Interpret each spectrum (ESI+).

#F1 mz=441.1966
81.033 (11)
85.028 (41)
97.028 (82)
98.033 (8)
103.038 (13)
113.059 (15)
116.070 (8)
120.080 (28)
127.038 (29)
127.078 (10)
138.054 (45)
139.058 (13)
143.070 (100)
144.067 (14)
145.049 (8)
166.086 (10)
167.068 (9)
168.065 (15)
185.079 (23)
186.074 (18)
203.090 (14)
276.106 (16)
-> Small ions: 116.070 C5H10NO2+, 103.038 C4H7O3+. Formula: undetermined. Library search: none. Observed at 0.4 min.

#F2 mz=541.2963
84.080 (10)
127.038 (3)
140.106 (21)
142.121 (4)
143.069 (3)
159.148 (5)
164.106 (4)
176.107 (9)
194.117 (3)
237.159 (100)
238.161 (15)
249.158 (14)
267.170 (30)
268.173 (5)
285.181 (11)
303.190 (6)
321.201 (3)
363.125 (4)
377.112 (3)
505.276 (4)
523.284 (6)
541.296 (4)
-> Small ions: 84.080 C5H10N+. Candidate ion formulas, none certain: C23H45N2O12+ (97% of fragment height). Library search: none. Observed at 0.5 min.

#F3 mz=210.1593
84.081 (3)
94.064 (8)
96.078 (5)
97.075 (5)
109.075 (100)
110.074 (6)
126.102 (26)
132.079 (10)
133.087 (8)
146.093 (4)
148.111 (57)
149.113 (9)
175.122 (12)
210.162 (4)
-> Mass differences fit H2O + NH3 to 175.122. Candidate ion formulas, none certain: C11H20N3O+ (80% of fragment height). Top candidate: [M+H]+ of C11H19N3O. Under C11H20N3O+: fragments: 175.122 C11H15N2+, 148.111 C10H14N+, 132.079 C9H10N+, 126.102 C6H12N3+, 109.075 C6H9N2+, 97.075 C5H9N2+, 94.064 C6H8N+. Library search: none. Observed at 0.8 min.

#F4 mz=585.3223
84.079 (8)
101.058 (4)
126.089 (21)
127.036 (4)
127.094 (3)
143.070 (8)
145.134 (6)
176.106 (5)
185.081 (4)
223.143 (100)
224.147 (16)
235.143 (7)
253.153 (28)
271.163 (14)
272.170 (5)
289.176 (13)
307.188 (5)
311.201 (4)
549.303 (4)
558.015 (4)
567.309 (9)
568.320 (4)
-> Ion formula probably C25H49N2O13+. Observed at 0.8 min.
Annotated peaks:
- m/z 567.309 C25H47N2O12+ loss of H2O
- m/z 307.188 C18H27O4+
- m/z 271.163 C13H23N2O4+
- m/z 253.153 C13H21N2O3+
- m/z 235.143 C13H19N2O2+
- m/z 223.143 C12H19N2O2+
- m/z 176.106 C11H14NO+
- m/z 145.134 C7H17N2O+
- m/z 143.070 C7H11O3+
- m/z 126.089 C7H12NO+
- m/z 101.058 C5H9O2+
- m/z 84.079 C5H10N+

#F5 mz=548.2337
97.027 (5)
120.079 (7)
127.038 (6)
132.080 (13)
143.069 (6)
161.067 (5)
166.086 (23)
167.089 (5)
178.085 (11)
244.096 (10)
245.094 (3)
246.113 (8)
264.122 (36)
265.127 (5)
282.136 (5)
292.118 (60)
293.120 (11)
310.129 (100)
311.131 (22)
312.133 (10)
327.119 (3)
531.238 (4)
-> Ion formula probably C24H38NO13+. Observed at 0.9 min.
Annotated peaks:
- m/z 310.129 C15H20NO6+
- m/z 292.118 C15H18NO5+
- m/z 264.122 C14H18NO4+
- m/z 246.113 C14H16NO3+
- m/z 244.096 C14H14NO3+
- m/z 178.085 C10H12NO2+
- m/z 166.086 C9H12NO2+
- m/z 143.069 C7H11O3+
- m/z 132.080 C9H10N+
- m/z 127.038 C6H7O3+
- m/z 120.079 C8H10N+
- m/z 97.027 C5H5O2+

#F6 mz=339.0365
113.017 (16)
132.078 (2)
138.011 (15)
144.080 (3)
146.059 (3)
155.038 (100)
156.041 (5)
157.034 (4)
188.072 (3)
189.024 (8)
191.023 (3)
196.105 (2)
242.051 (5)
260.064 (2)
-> Tentatively NC(N)=Nc1nc(CSCCC(=O)NS(N)(=O)=O)cs1 (C8H14N6O3S3, [M+H]+). Likely class: Azoles. Observed at 0.9 min.
Possible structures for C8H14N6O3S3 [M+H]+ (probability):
- NC(N)=Nc1nc(CSCCC(=O)NS(N)(=O)=O)cs1 0.66
- NC(N)=Nc1nc(CSCCC(N)=NS(=O)(=O)O)cs1 0.14
- other 0.20
Annotated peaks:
- m/z 242.051 C8H12N5S2+ loss of H3NO3S
- m/z 189.024 C5H9N4S2+
- m/z 157.034 C4H5N4O3+
- m/z 155.038 C5H7N4S+
- m/z 138.011 C5H4N3S+
- m/z 113.017 C4H5N2S+

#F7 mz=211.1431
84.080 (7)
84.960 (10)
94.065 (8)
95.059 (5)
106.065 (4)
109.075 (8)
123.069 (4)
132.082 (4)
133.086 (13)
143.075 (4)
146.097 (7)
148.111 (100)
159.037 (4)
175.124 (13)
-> Likely formula C11H18N2O2 ([M+H]+, ion C11H19N2O2+). Observed at 0.9 min.
Annotated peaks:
- m/z 148.111 C10H14N+ loss of CH5NO2
- m/z 109.075 C6H9N2+
- m/z 106.065 C7H8N+
- m/z 95.059 C5H7N2+
- m/z 94.065 C6H8N+
- m/z 84.080 C5H10N+

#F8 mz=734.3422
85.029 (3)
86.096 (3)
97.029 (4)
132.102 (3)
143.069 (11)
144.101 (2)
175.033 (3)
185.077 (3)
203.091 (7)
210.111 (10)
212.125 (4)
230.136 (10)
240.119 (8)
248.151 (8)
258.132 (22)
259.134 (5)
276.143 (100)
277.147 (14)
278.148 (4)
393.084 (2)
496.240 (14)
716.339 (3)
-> Ion formula probably C30H56NO19+. Observed at 1.1 min.
Annotated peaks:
- m/z 496.240 C21H38NO12+
- m/z 276.143 C12H22NO6+
- m/z 258.132 C12H20NO5+
- m/z 240.119 C12H18NO4+
- m/z 230.136 C11H20NO4+
- m/z 210.111 C11H16NO3+
- m/z 203.091 C9H15O5+
- m/z 143.069 C7H11O3+
- m/z 97.029 C5H5O2+

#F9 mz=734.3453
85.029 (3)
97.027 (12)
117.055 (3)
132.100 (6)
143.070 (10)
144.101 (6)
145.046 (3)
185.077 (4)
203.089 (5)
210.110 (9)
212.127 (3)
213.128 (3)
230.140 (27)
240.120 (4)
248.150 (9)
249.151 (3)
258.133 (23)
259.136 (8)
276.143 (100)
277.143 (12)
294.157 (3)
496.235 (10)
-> Ion formula probably C30H56NO19+. Observed at 1.6 min.
Annotated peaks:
- m/z 496.235 C21H38NO12+
- m/z 276.143 C12H22NO6+
- m/z 258.133 C12H20NO5+
- m/z 248.150 C11H22NO5+
- m/z 210.110 C11H16NO3+
- m/z 203.089 C9H15O5+
- m/z 144.101 C7H14NO2+
- m/z 143.070 C7H11O3+
- m/z 132.100 C6H14NO2+
- m/z 97.027 C5H5O2+

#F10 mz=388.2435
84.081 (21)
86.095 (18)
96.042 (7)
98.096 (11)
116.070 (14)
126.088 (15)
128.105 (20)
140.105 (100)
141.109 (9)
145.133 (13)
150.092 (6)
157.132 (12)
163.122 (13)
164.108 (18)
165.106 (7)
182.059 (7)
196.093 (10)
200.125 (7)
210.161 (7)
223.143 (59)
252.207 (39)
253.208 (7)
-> Small ions: 116.070 C5H10NO2+, 98.096 C6H12N+, 86.095 C5H12N+, 84.081 C5H10N+. Formula: undetermined. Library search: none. Observed at 2.3 min.

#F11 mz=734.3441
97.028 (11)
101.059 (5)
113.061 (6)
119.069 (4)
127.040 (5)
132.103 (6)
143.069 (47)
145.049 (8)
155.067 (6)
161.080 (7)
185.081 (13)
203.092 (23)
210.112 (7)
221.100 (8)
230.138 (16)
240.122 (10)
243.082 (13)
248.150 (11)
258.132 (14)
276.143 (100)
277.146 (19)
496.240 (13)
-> Ion formula probably C30H56NO19+. Observed at 2.4 min.
Annotated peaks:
- m/z 496.240 C21H38NO12+
- m/z 276.143 C12H22NO6+
- m/z 258.132 C12H20NO5+
- m/z 248.150 C11H22NO5+
- m/z 243.082 C11H15O6+
- m/z 240.122 C12H18NO4+
- m/z 230.138 C11H20NO4+
- m/z 221.100 C9H17O6+
- m/z 210.112 C11H16NO3+
- m/z 203.092 C9H15O5+
- m/z 185.081 C9H13O4+
- m/z 161.080 C7H13O4+
- m/z 145.049 C6H9O4+
- m/z 143.069 C7H11O3+
- m/z 119.069 C5H11O3+
- m/z 113.061 C6H9O2+
- m/z 101.059 C5H9O2+
- m/z 97.028 C5H5O2+

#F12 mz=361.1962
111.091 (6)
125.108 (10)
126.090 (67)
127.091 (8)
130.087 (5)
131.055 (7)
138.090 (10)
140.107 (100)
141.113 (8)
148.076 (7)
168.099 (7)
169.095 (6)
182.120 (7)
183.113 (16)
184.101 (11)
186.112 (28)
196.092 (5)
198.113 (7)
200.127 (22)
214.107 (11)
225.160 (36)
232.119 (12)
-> Small ions: 130.087 C6H12NO2+, 125.108 C7H13N2+. Formula: undetermined. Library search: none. Observed at 2.5 min.

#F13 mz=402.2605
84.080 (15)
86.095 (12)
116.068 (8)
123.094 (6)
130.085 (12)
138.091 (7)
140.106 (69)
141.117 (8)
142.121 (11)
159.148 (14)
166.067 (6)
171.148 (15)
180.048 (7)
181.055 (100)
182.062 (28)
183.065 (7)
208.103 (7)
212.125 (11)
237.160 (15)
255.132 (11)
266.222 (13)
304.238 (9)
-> Small ions: 116.068 C5H10NO2+, 86.095 C5H12N+, 84.080 C5H10N+. Formula: undetermined. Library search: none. Observed at 2.7 min.

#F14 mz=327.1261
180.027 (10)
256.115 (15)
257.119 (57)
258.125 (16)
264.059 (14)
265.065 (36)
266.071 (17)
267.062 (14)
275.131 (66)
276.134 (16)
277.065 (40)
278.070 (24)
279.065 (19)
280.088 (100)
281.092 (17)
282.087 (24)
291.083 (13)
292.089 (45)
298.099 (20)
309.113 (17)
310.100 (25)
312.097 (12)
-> Likely formula C19H19ClN2O ([M+H]+, ion C19H20ClN2O+). A better scan would help confirm this. Observed at 2.7 min.
Possible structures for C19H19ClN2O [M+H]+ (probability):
- OC1Cc2cccnc2C(=C2CCNCC2)c2ccc(Cl)cc21 0.15
- OC1Cc2cc(Cl)ccc2C(=C2CCNCC2)c2ncccc21 0.12
- other 0.73
Annotated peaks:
- m/z 310.100 C19H17ClNO+ loss of NH3
- m/z 309.113 C19H18ClN2+ loss of H2O
- m/z 298.099 C18H17ClNO+ loss of CH3N
- m/z 292.089 C19H15ClN+ loss of H2O + NH3
- m/z 280.088 C18H15ClN+ loss of CH5NO
- m/z 279.065 C17H12ClN2+ loss of C2H8O
- m/z 278.070 C18H13ClN+ loss of CH7NO
- m/z 258.125 C19H16N+ loss of H4ClNO

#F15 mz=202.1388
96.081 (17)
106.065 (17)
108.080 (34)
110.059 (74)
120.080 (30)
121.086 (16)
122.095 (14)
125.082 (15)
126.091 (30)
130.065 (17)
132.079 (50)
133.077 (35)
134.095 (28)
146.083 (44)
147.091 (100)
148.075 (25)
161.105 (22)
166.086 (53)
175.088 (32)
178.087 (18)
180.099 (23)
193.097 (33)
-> Small ions: 96.081 C6H10N+. Formula: undetermined. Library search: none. Observed at 2.8 min.

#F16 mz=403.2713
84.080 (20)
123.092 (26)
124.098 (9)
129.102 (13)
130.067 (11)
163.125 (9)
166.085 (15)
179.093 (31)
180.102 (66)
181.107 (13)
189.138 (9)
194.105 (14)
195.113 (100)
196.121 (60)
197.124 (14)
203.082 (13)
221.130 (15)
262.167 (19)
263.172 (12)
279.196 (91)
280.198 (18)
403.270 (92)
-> Small ions: 123.092 C7H11N2+, 84.080 C5H10N+. Candidate ion formulas, none certain: C19H39N4O3S+ (96% of fragment height); C22H35N4O3+ (90% of fragment height). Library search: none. Observed at 2.8 min.

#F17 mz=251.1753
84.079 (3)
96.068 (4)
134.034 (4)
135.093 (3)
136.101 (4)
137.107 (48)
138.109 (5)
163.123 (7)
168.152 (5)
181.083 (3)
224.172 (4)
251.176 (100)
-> Ion formula probably C14H23N2O2+. Observed at 2.9 min.
Annotated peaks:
- m/z 251.176 C14H23N2O2+ (precursor)
- m/z 163.123 C10H15N2+ loss of C4H8O2
- m/z 137.107 C8H13N2+
- m/z 84.079 C5H10N+

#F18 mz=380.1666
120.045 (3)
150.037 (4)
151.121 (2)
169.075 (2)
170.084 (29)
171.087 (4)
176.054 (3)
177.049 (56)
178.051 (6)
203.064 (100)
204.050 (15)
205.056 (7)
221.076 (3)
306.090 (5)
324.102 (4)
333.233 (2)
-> Formula: undetermined. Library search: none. Observed at 3.1 min.

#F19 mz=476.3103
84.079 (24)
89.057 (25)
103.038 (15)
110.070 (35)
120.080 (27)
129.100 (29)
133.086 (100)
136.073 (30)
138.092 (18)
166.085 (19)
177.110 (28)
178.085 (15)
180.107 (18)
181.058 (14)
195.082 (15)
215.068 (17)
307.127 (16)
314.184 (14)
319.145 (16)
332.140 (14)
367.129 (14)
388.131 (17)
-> Ion formula probably C20H46NO11+. A better scan would help confirm this. Observed at 3.1 min.
Annotated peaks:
- m/z 215.068 C13H11O3+
- m/z 178.085 C10H12NO2+
- m/z 177.110 C8H17O4+
- m/z 166.085 C9H12NO2+
- m/z 133.086 C6H13O3+
- m/z 103.038 C4H7O3+
- m/z 89.057 C4H9O2+

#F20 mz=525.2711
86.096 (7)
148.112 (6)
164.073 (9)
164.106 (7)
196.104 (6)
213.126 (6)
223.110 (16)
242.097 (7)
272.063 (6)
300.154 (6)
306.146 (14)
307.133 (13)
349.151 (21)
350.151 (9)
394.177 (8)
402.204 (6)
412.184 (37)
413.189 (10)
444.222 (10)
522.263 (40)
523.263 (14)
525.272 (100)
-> Small ions: 86.096 C5H12N+. Formula: undetermined. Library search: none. Observed at 3.1 min.

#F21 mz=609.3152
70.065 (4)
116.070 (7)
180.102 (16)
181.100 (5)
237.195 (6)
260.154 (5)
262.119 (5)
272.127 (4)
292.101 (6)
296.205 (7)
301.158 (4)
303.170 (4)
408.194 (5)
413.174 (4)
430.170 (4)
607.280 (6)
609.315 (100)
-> Small ions: 116.070 C5H10NO2+, 70.065 C4H8N+. Formula: undetermined. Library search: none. Observed at 3.3 min.

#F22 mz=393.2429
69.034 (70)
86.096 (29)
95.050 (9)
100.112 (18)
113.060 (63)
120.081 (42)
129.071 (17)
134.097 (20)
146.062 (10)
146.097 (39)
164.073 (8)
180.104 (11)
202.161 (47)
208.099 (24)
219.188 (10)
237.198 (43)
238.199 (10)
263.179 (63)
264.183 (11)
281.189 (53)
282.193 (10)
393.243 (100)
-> Small ions: 113.060 C6H9O2+, 100.112 C6H14N+, 95.050 C6H7O+, 86.096 C5H12N+. Formula: undetermined. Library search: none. Observed at 3.4 min.

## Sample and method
Organism or sample type: Homo sapiens
Instrument: maXis
Preparation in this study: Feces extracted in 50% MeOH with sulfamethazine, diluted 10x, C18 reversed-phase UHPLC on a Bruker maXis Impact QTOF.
Sample: extract: 50% methanol; treatment: no buffer; clinical group: HIV infection with opioid and methamphetamine addiction; material: feces; method: C18 RP-UHPLC, Bruker maXis Impact
Dataset: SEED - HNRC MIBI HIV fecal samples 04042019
